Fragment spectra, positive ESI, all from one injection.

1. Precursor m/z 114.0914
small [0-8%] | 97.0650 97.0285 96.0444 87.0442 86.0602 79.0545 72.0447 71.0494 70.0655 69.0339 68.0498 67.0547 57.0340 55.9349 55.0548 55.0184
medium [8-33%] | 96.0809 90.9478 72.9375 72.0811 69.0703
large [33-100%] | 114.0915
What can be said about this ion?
Ion C6H12NO+, likely [M+H]+ of C6H11NO; structure open. It comes off at 1.2 min.
Possible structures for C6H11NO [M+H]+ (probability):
  Caprolactam, OC1=NCCCCC1: 0.13
  3-iminohexan-2-one, CCCC(=N)C(C)=O: 0.05
  none of these: 0.82

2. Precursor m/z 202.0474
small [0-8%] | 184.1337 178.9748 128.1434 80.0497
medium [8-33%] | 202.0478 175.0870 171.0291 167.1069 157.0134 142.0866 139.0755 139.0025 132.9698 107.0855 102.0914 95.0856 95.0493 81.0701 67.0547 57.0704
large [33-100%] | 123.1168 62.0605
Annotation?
Ion formula probably C9H9NNaO3+. Another ion of the same compound would help confirm this. It comes off at 1.2 min.

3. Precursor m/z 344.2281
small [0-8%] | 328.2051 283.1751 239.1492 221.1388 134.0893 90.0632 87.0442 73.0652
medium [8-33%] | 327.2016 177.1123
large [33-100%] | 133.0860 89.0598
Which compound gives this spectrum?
Tentatively heptaethylene glycol, OCCOCCOCCOCCOCCOCCOCCO (C14H30O8, [M+NH4]+). It comes off at 1.2 min.
Possible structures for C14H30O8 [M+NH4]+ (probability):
  heptaethylene glycol, OCCOCCOCCOCCOCCOCCOCCO: 0.61
  none of these: 0.39

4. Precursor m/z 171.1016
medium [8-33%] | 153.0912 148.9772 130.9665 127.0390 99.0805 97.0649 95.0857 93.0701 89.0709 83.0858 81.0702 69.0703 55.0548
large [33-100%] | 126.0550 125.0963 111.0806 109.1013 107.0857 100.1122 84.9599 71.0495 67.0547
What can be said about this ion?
Ion C9H15O3+, likely [M+H]+ of C9H14O3; structure open. It comes off at 1.3 min.

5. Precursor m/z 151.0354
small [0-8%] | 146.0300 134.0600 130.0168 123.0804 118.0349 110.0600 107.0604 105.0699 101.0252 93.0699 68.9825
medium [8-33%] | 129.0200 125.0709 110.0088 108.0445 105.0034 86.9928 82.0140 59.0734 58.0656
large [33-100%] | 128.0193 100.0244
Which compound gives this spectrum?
Reads as magnesium adduct ion (MgC5H7N2O2+). A better scan would help confirm this. It comes off at 1.3 min.

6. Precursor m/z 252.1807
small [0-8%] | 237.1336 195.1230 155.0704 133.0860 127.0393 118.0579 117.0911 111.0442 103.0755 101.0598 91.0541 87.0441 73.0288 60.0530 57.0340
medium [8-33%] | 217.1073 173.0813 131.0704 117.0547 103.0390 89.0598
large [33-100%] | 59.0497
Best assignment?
Ion formula probably C11H26NO5+. It comes off at 1.3 min.

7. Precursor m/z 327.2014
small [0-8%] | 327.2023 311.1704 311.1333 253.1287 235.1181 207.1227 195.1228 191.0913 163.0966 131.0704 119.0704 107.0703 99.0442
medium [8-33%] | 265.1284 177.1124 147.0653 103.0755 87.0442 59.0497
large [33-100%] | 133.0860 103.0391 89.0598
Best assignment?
[M+H]+ of C14H30O8, probably heptaethylene glycol, OCCOCCOCCOCCOCCOCCOCCO. It comes off at 1.3 min.
Possible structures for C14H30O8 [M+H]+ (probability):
  heptaethylene glycol, OCCOCCOCCOCCOCCOCCOCCO: 0.78
  COCOCCOCCOCCOCCOCCOCCO (in silico): 0.03
  none of these: 0.19

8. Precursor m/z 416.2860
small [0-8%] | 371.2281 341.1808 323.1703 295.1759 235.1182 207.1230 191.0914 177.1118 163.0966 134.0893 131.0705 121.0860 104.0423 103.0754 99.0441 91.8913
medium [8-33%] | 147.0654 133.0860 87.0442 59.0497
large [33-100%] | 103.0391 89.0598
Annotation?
Ion C18H42NO9+, likely [M+NH4]+ of C18H38O9; structure open. It comes off at 1.3 min.

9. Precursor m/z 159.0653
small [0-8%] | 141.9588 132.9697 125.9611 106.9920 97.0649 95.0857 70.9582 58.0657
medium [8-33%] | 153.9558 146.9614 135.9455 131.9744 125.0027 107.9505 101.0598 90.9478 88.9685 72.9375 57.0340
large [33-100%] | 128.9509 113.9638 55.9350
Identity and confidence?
Ion formula probably C7H11O4+. May be an in-source fragment. Much of the strong signal is not assigned to this ion. It comes off at 1.3 min.

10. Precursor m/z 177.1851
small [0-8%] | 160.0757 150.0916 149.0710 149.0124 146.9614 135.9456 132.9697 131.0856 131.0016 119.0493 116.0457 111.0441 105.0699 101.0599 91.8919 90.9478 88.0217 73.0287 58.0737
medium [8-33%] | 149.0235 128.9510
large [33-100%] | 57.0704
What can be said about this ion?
Ion formula probably C10H25O2+. It comes off at 1.3 min.
Possible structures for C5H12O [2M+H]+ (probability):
  Methyl tert-butyl ether, COC(C)(C)C: 0.30
  none of these: 0.70

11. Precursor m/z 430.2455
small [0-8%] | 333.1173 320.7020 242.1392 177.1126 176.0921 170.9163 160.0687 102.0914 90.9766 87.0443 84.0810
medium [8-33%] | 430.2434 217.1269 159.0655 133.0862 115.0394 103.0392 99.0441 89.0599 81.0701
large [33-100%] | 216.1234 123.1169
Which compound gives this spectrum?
[M+H]+ of C21H35NO8, probably COC(=O)CCC(=O)OCCN1C(C)(C)CC(OC(=O)CCC(=O)OC)CC1(C)C. It comes off at 1.4 min.
Possible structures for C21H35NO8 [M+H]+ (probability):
  COC(=O)CCC(=O)OCCN1C(C)(C)CC(OC(=O)CCC(=O)OC)CC1(C)C: 0.76
  none of these: 0.24

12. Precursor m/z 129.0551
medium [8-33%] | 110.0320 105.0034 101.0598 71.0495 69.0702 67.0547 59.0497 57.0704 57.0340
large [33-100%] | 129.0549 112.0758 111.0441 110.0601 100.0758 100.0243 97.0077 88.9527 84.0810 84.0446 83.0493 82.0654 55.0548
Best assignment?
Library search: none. Formula: undetermined. Mass differences fit H2O to 111.0441, CO to 101.0598, CH2O2 to 83.0493, C2H2O3 to 55.0548. Small ions: 111.0441 C6H7O2+, 101.0598 C5H9O2+, 84.0446 C4H6NO+, 83.0493 C5H7O+, 67.0547 C5H7+, 59.0497 C3H7O+, 57.0704 C4H9+, 57.0340 C3H5O+. Often a marker: 84.0446 (glutamate or glutamine fragment); isomers are possible. It comes off at 1.4 min.

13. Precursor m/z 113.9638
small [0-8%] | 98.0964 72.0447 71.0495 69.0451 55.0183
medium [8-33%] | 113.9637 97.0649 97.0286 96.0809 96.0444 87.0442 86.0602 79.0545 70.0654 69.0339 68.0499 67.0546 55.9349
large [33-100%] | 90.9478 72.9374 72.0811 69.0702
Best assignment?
Reads as iron adduct ion (FeC2H4NO+). A better scan would help confirm this. It comes off at 1.4 min.

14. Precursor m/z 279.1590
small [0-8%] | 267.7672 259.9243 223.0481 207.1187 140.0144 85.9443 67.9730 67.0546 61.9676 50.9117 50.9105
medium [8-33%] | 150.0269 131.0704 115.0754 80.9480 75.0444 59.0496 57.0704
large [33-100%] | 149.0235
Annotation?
Ion C16H23O4+, likely [M+H]+ of C16H22O4; structure open. It comes off at 1.5 min.
Possible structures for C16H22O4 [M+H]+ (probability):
  Dibutyl phthalate, CCCCOC(=O)c1ccccc1C(=O)OCCCC: 0.23
  O=C1CCC2(CC1)OOC1(O2)C2CC3CC(C2)CC1C3: 0.07
  Diisobutyl phthalate, CC(C)COC(=O)c1ccccc1C(=O)OCC(C)C: 0.03
  none of these: 0.67

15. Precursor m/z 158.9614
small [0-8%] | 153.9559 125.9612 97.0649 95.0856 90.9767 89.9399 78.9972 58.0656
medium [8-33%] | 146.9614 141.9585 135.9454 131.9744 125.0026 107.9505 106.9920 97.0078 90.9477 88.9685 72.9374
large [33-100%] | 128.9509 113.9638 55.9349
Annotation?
Likely inorganic or metal-containing ion. It comes off at 1.6 min.

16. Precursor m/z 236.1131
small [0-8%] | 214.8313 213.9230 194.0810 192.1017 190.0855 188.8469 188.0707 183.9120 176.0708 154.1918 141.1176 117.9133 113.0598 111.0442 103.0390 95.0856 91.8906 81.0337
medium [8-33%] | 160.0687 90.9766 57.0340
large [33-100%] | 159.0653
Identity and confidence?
[M+NH4]+ of C9H14O6, probably triacetin, CC(=O)OCC(COC(C)=O)OC(C)=O. It comes off at 1.6 min.
Possible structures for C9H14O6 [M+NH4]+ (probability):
  triacetin, CC(=O)OCC(COC(C)=O)OC(C)=O: 0.86
  none of these: 0.14

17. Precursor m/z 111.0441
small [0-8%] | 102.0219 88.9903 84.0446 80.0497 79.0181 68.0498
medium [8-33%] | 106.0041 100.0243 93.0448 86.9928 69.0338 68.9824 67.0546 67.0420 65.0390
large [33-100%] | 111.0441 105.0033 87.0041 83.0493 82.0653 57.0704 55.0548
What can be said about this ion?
Ion C6H7O2+, likely [M+H]+ of C6H6O2; structure open. It comes off at 1.6 min.

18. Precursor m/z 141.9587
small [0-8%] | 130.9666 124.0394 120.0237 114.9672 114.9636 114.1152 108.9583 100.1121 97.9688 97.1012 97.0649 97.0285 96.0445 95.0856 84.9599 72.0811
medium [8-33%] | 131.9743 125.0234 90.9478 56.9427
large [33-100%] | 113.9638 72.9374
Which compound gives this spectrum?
Likely inorganic or metal-containing ion. It comes off at 1.6 min.

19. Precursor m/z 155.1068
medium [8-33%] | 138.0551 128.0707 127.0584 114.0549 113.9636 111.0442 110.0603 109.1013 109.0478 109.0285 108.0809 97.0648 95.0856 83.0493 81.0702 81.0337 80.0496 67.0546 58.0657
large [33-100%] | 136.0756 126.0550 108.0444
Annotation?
Ion C9H15O2+, likely [M+H]+ of C9H14O2; structure open. Much of the strong signal is not assigned to this ion. It comes off at 1.6 min.

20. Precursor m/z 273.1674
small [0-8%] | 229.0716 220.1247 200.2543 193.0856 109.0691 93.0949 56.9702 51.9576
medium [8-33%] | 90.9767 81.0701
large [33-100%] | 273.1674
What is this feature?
Ion formula probably C12H26NaO5+. Another ion of the same compound would help confirm this. It comes off at 1.6 min.

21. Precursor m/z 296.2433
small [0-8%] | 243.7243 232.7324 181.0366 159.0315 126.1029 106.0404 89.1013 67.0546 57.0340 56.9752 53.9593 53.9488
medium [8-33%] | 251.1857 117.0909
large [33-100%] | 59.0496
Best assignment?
Ion formula probably C14H34NO5+. It comes off at 1.6 min.
Possible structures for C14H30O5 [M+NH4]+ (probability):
  CCOCC(C)OCC(C)OCC(C)OCC(C)O: 0.27
  2-[2-[2-(2-ethoxypropoxy)propoxy]propoxy]propan-1-ol, CCOC(C)COC(C)COC(C)COC(C)CO: 0.08
  CCOCCCOCCCOCCCOCCCO (in silico): 0.03
  none of these: 0.62

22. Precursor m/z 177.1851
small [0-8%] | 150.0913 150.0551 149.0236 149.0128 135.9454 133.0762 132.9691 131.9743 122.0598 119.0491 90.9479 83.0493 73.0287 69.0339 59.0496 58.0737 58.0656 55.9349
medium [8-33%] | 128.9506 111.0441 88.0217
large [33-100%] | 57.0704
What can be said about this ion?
Ion formula probably C10H25O2+. It comes off at 1.7 min.
Possible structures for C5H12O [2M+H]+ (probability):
  Methyl tert-butyl ether, COC(C)(C)C: 0.30
  none of these: 0.70

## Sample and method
Source: Homo sapiens
Acquired on: Q Exactive
Study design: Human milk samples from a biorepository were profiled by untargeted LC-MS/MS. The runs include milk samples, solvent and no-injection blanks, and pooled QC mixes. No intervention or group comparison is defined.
Run details: material: human milk
Keywords: Human milk, Breastmilk
MassIVE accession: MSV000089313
